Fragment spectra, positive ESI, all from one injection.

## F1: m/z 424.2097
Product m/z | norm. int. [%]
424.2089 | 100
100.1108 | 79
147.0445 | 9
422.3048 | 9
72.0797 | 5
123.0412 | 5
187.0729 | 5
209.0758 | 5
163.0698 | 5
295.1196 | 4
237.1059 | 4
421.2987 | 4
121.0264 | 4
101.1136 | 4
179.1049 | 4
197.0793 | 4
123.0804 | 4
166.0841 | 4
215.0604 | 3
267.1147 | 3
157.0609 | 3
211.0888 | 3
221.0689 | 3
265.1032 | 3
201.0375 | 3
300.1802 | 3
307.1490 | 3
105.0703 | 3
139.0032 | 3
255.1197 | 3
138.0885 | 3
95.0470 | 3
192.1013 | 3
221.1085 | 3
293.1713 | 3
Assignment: Best ion formula, uncertain: C25H30NO5+. This scan alone may not settle the call. Confidence 0.78. It comes off at 4.9 min.
Peaks:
  72.0797 C4H10N+
  100.1108 C6H14N+
  121.0264 C7H5O2+
  166.0841 C9H12NO2+
  179.1049 C11H15O2+
  187.0729 C12H11O2+
  424.2089 C25H30NO5+ precursor

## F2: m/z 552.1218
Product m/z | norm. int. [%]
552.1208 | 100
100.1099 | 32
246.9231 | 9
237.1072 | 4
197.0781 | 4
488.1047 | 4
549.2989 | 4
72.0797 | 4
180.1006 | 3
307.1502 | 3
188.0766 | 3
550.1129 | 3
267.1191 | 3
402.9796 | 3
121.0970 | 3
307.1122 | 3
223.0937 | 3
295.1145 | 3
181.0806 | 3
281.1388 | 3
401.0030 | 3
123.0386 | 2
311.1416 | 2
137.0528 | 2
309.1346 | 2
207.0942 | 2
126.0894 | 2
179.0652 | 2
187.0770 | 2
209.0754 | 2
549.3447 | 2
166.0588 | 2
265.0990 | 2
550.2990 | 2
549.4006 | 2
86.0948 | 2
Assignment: Neutral losses: CH2O2 + H2O to 488.1047. Fragments with one fitting formula: 100.1099 C6H14N+, 86.0948 C5H12N+, 72.0797 C4H10N+. It comes off at 5.0 min.

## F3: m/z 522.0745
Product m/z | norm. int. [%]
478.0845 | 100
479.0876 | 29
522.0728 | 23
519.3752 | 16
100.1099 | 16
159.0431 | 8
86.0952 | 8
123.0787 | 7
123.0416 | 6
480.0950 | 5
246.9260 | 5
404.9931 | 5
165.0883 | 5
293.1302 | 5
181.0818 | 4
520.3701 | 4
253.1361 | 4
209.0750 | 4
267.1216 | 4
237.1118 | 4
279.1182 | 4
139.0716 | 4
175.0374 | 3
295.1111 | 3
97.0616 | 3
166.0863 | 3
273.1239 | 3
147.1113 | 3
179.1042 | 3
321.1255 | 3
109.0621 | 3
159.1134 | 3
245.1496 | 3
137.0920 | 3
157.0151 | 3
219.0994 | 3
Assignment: Neutral losses: CO2 to 478.0845. Fragments with one fitting formula: 100.1099 C6H14N+, 86.0952 C5H12N+. It comes off at 5.0 min.

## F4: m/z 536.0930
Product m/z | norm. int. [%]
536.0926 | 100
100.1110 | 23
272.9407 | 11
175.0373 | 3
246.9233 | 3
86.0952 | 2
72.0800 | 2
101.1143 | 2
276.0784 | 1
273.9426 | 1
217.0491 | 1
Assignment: Fragments with one fitting formula: 100.1110 C6H14N+, 86.0952 C5H12N+, 72.0800 C4H10N+. Ranked ion formulas (unconfirmed): C16H26NO17S+ (score 0.10, explains 93%). It comes off at 5.1 min.

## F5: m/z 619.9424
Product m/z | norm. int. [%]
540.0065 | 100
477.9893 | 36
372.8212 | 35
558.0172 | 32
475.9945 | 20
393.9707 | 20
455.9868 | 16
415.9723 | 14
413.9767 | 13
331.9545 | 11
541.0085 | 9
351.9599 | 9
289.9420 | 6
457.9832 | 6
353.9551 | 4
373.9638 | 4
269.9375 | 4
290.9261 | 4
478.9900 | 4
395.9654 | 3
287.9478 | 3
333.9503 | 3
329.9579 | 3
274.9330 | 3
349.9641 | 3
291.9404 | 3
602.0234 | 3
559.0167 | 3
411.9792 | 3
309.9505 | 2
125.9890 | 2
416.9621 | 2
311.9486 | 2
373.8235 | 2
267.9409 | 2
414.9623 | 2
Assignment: Likely inorganic or metal-containing ion. Confidence 0.80. It comes off at 5.2 min.

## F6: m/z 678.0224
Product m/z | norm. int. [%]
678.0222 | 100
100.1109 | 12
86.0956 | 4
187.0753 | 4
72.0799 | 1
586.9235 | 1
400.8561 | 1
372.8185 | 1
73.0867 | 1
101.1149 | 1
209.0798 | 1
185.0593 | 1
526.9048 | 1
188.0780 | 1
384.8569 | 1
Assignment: Fragments with one fitting formula: 100.1109 C6H14N+, 86.0956 C5H12N+, 72.0799 C4H10N+. It comes off at 5.2 min.

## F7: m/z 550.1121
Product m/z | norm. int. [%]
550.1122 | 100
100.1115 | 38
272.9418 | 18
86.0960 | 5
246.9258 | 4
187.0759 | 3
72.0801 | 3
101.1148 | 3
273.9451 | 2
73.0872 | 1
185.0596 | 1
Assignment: Fragments with one fitting formula: 100.1115 C6H14N+, 86.0960 C5H12N+, 72.0801 C4H10N+. It comes off at 5.3 min.

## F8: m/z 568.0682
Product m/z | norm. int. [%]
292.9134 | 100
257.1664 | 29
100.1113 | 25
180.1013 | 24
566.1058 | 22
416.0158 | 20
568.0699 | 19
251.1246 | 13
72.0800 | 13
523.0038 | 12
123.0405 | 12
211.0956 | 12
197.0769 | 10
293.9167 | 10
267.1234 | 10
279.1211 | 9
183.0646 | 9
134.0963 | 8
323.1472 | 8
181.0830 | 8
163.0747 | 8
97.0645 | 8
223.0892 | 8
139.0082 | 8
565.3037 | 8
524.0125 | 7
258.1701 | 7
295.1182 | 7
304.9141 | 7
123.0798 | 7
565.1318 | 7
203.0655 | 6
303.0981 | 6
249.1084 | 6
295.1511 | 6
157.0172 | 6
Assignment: Fragments with one fitting formula: 134.0963 C9H12N+, 100.1113 C6H14N+, 97.0645 C6H9O+, 72.0800 C4H10N+. It comes off at 5.3 min.

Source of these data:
Organism listed for the study: Homo sapiens
Instrument: maXis
Study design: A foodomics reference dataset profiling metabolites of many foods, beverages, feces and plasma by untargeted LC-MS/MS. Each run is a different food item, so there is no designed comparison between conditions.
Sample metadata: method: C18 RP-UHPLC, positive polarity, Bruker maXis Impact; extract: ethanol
Dataset: CIAO C18-LC-MS/MS Positive Polarity
Repository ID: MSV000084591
